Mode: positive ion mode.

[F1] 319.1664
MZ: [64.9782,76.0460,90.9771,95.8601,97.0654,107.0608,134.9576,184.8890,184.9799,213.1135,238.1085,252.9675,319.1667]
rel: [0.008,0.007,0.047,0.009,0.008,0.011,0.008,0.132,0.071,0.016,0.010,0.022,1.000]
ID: Fragments with one fitting formula: 107.0608 C6H7N2+, 97.0654 C6H9O+. Observed at 8.2 min.

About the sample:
Species: Homo sapiens
Acquired on: Q Exactive
Study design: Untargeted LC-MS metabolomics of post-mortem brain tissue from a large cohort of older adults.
Sample metadata: material: brain tissue
Project: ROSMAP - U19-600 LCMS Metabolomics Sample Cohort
